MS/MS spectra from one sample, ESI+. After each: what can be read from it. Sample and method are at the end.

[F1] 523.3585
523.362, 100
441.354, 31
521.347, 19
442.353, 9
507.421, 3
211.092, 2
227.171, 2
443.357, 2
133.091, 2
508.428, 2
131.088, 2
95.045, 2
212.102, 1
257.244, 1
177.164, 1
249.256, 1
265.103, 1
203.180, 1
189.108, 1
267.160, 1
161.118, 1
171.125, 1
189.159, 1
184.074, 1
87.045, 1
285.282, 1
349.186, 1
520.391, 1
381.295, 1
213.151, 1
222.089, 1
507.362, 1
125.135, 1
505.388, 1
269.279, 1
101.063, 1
Best ion formula, uncertain: C28H52NaO7+. RT 470 s.
Assigned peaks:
161.118 C8H17O3+
177.164 C13H21+
203.180 C15H23+
211.092 C9H16NaO4+
267.160 C15H23O4+
523.362 C28H52NaO7+ (precursor)

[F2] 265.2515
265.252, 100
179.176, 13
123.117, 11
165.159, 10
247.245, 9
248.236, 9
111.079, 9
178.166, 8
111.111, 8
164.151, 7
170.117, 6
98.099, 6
The ion is C18H33O+. A better scan would help confirm this. RT 470 s.

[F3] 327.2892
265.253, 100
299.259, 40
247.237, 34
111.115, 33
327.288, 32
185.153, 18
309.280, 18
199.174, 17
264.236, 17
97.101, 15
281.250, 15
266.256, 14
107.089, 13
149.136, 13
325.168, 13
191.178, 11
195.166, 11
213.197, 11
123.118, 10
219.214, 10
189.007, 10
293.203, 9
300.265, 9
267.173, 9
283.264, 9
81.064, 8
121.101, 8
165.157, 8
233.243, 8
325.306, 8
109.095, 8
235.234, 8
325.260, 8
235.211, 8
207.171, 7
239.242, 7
The ion is C20H39O3+. RT 470 s.

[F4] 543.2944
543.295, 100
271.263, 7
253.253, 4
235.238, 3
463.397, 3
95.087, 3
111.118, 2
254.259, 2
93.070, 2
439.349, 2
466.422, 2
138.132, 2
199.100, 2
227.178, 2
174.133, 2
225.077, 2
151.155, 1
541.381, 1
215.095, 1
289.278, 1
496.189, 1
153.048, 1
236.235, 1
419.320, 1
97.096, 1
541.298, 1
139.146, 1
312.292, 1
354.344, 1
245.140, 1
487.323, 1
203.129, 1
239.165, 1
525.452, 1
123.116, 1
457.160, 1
Low-mass fragments fit 123.116 C9H15+, 95.087 C7H11+, 93.070 C7H9+. RT 471 s.

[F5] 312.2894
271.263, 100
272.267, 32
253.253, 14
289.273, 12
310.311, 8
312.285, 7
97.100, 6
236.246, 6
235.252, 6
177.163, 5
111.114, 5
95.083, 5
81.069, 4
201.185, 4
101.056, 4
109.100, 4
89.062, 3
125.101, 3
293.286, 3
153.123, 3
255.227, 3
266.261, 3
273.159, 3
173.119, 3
The ion is C19H38NO2+. A better scan would help confirm this. Estimated probability 0.93. RT 472 s.
Assigned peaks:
81.069 C6H9+
97.100 C7H13+
253.253 C17H33O+ loss of C2H5NO
271.263 C17H35O2+ loss of C2H3N

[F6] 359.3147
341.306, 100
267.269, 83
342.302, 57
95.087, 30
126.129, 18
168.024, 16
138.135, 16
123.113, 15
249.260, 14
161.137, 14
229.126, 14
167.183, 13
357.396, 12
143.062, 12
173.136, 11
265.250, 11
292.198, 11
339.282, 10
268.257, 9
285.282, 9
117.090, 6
The ion is C21H43O4+. A better scan would help confirm this. RT 472 s.

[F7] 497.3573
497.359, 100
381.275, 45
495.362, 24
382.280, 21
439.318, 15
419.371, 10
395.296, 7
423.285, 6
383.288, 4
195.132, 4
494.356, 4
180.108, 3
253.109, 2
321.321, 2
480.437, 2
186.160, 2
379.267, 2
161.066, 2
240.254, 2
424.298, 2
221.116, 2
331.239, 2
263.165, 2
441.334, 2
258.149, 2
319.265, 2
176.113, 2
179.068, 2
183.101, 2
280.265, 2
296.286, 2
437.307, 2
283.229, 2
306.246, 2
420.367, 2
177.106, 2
C30H50NaO4+; most likely C30H50O4 as [M+Na]+. No structure assigned. A better scan would help confirm this. Estimated probability 0.85. RT 473 s.
Assigned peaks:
263.165 C16H23O3+
381.275 C24H38NaO2+
395.296 C27H39O2+
423.285 C26H40NaO3+ loss of C4H10O
497.359 C30H50NaO4+ (precursor)

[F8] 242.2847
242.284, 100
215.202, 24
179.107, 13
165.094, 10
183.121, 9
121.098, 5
Best ion formula, uncertain: C16H36N+. RT 474 s.

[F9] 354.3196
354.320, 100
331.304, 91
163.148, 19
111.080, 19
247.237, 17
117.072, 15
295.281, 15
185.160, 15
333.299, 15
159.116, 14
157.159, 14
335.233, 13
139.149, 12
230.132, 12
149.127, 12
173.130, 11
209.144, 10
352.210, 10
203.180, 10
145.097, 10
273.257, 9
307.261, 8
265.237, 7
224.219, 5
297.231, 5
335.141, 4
Low-mass fragments fit 149.127 C6H17N2O2+, 139.149 C10H19+. RT 475 s.

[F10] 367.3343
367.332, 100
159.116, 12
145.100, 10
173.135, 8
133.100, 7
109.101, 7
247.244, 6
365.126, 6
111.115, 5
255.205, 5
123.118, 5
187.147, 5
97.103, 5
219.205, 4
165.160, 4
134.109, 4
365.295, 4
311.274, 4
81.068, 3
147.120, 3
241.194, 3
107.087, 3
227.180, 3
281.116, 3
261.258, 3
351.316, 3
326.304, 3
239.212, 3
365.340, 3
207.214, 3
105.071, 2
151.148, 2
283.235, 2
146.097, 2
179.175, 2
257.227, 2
Mass differences fit C4H8 to 311.274. Low-mass fragments fit 151.148 C11H19+, 146.097 C10H12N+, 123.118 C9H15+, 111.115 C8H15+, 109.101 C8H13+, 107.087 C8H11+. RT 477 s.

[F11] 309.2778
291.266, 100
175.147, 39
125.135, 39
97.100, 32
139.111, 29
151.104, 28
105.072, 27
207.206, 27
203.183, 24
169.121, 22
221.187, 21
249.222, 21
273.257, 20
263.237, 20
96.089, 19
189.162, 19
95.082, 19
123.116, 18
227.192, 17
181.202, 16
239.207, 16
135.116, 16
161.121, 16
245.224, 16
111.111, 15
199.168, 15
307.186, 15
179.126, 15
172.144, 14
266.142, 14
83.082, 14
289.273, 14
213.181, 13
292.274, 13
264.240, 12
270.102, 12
The ion is C20H37O2+. Some main peaks are unassigned, so the spectrum may be mixed. RT 479 s.

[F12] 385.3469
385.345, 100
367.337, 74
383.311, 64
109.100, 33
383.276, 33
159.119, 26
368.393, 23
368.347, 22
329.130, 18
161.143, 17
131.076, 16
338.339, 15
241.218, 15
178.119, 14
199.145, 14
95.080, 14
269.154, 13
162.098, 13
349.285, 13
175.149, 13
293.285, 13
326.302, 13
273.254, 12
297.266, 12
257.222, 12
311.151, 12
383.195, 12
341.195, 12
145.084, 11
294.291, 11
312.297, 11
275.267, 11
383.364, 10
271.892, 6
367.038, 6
Best ion formula, uncertain: C27H45O+. Some main peaks are unassigned, so the spectrum may be mixed. RT 481 s.

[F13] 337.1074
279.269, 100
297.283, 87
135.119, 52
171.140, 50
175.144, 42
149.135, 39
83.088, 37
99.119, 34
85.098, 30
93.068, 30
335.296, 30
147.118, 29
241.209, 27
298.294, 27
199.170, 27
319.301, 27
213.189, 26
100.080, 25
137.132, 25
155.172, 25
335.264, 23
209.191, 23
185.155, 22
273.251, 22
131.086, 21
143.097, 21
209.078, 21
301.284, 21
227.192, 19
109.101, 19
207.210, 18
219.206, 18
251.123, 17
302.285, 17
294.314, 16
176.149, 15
Low-mass fragments fit 147.118 C11H15+, 131.086 C10H11+, 109.101 C8H13+. RT 481 s.

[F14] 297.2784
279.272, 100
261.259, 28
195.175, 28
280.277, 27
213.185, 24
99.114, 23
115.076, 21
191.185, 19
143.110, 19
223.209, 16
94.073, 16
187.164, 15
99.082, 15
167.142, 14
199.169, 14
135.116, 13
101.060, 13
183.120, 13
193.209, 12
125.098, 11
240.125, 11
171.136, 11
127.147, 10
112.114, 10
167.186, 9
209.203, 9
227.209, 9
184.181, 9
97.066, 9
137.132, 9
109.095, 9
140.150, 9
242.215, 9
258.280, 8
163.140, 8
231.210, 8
The ion is C19H37O2+. RT 482 s.

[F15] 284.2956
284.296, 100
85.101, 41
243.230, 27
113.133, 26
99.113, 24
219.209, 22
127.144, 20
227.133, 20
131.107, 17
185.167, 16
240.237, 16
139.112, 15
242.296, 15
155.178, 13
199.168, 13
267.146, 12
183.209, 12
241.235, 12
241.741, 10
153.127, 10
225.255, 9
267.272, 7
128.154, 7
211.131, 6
The ion is C18H38NO+. RT 483 s.

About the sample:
Organism or sample type: Homo sapiens
Instrument: maXis
Study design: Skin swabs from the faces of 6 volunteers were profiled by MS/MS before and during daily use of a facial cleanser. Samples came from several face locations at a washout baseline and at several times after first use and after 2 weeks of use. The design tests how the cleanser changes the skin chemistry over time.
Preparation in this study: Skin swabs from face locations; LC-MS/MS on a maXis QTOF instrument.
Treatment: Colgate facial cleanser
Material: facial skin swab
Time: day 14, 24 hours after use
Project: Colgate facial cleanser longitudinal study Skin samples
